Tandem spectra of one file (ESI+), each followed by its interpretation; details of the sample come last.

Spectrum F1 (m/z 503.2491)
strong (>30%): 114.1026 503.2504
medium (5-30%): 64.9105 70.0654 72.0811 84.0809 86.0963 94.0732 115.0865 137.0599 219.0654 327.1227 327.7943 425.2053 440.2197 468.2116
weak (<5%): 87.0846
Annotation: Precursor loses H2O + NH3 to 468.2116. Ion formula probably C25H35N4O7+. This scan alone may not settle the call. (p = 0.70). tR 3.0 min.

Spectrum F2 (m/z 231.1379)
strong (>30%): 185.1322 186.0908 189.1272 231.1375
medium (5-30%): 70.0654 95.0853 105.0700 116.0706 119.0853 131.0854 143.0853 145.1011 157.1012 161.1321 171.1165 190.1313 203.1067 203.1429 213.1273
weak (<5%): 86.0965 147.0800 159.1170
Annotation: Precursor loses CO to 203.1429, C2H2O to 189.1272, CH2O2 to 185.1322, C2H4O2 to 171.1165. Fragments with one fitting formula: 171.1165 C13H15+, 161.1321 C12H17+, 157.1012 C12H13+, 143.0853 C11H11+, 131.0854 C10H11+, 119.0853 C9H11+, 105.0700 C8H9+, 70.0654 C4H8N+. tR 3.0 min.

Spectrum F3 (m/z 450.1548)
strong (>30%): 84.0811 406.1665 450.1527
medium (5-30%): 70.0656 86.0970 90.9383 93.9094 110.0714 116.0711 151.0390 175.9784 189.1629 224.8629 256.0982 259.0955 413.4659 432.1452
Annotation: Precursor loses H2O to 432.1452, CO2 to 406.1665. Fragments with one fitting formula: 116.0711 C5H10NO2+, 110.0714 C5H8N3+, 86.0970 C5H12N+, 84.0811 C5H10N+, 70.0656 C4H8N+. Tentative formulas, best first: C18H24N7O5S+ (81% of fragment height). tR 3.1 min.

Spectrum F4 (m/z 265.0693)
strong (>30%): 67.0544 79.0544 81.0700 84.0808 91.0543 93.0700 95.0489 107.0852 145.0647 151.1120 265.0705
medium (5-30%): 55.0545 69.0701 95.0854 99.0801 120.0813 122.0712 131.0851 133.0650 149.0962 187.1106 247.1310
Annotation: Ion formula C12H10N4NaO2+; adduct and structure open. This ion alone may not settle the call. tR 3.2 min.

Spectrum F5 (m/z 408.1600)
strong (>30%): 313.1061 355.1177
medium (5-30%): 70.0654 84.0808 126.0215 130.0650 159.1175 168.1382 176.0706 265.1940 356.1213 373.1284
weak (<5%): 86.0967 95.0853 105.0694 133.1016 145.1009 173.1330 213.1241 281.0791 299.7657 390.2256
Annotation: Fragments with one fitting formula: 168.1382 C10H18NO+, 130.0650 C9H8N+, 84.0808 C5H10N+, 70.0654 C4H8N+. tR 3.6 min.

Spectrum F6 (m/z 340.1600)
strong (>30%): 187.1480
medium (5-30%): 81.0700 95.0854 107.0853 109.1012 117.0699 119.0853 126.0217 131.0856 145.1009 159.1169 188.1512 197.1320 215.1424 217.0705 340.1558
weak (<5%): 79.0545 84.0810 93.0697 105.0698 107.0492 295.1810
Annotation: Fragments with one fitting formula: 131.0856 C10H11+, 119.0853 C9H11+, 117.0699 C9H9+, 109.1012 C8H13+, 107.0853 C8H11+, 95.0854 C7H11+, 81.0700 C6H9+. tR 3.6 min.

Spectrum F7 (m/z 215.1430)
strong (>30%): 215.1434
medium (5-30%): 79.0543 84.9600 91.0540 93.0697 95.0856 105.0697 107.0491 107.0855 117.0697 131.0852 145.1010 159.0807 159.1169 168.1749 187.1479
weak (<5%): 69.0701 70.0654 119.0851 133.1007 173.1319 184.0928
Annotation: Precursor loses CO to 187.1479, C2H2O to 173.1319, C4H8 to 159.0807. Fragments with one fitting formula: 168.1749 C11H22N+, 159.1169 C12H15+, 145.1010 C11H13+, 131.0852 C10H11+, 107.0855 C8H11+, 107.0491 C7H7O+, 95.0856 C7H11+, 79.0543 C6H7+. tR 3.8 min.

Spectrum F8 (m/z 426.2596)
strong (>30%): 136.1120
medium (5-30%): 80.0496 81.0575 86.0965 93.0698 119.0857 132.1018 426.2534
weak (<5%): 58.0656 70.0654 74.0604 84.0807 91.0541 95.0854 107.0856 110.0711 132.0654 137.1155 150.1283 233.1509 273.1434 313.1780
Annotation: Fragments with one fitting formula: 136.1120 C9H14N+, 132.1018 C6H14NO2+, 119.0857 C9H11+, 93.0698 C7H9+, 86.0965 C5H12N+, 80.0496 C5H6N+. Tentative formulas, best first: C21H36N3O6+ (93% of fragment height). The first would be C21H35N3O6 as [M+H]+. tR 3.8 min.

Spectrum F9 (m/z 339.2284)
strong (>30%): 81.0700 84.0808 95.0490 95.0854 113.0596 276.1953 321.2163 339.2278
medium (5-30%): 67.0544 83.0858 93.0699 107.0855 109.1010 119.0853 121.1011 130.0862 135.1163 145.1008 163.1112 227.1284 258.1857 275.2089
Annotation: Fragments with one fitting formula: 121.1011 C9H13+, 113.0596 C6H9O2+, 95.0854 C7H11+, 95.0490 C6H7O+, 93.0699 C7H9+, 84.0808 C5H10N+, 81.0700 C6H9+, 67.0544 C5H7+. Tentative formulas, best first: C18H31N2O4+ (100% of fragment height). The first would be C18H30N2O4 as [M+H]+. tR 3.8 min.

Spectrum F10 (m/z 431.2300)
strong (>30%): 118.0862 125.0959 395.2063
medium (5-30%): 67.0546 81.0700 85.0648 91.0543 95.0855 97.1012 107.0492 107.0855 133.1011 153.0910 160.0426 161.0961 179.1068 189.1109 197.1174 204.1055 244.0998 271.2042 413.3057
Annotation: Fragments with one fitting formula: 133.1011 C10H13+, 125.0959 C8H13O+, 118.0862 C5H12NO2+, 107.0855 C8H11+, 97.1012 C7H13+, 95.0855 C7H11+, 81.0700 C6H9+, 67.0546 C5H7+. tR 4.1 min.

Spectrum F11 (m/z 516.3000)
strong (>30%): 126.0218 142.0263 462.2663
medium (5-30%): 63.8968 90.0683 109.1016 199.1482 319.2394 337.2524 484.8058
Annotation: Ion formula probably C26H46NO7S+. Likely class: Steroids and steroid derivatives. (p = 0.66). tR 4.1 min.
Possible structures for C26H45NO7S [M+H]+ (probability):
  taurohyocholic acid, CC(CCC(=O)NCCS(=O)(=O)O)C1CCC2C3C(O)C(O)C4CC(O)CCC4(C)C3CCC12C 0.16
  CC(CCC(=O)NCCS(=O)(=O)O)C1CCC2C3(O)CCC4CC(O)CCC4(C)C3CC(O)C12C 0.10
  other 0.74

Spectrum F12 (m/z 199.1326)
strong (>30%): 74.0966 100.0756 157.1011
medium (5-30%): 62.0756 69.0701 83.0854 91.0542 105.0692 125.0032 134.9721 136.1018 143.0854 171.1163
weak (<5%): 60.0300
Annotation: Ion formula probably C11H19O3+. This ion alone may not settle the call. tR 4.2 min.

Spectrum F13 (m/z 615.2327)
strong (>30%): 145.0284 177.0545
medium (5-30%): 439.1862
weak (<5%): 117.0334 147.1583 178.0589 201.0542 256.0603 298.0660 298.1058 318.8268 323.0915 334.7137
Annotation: Ion formula probably C34H35N2O9+. (p = 0.78). tR 4.3 min.

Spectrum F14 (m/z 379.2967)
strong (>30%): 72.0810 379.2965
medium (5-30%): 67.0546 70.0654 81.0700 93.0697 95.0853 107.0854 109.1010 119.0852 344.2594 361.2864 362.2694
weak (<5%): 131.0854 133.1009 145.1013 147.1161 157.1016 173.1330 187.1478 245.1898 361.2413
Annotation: Precursor loses NH3 to 362.2694, H2O to 361.2864, H2O + NH3 to 344.2594. C22H39N2O3+; most likely C22H38N2O3 as [M+H]+. No structure assigned. (p = 0.80). tR 4.5 min.

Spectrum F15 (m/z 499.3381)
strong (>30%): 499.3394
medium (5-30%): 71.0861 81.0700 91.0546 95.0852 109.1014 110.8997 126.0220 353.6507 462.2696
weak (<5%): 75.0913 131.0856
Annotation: Ion formula probably C29H48NaO5+. This scan alone may not settle the call. (p = 0.72). tR 4.9 min.

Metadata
Source: Mus musculus
MS platform: Q Exactive
Sample: sleep: ad libitum; extract: methanol-water (1:1); strain: C57BL/6N; material: stool; time: necropsy; treatment: BBS (control); latitude and longitude as deposited: 42.06 N, 87.67 W; method: C18 reverse phase, positive mode, Q Exactive
Study: ONR Primary - Stool
Tags: sleep, GNPS, ONR, Stool, Metabolomics
MassIVE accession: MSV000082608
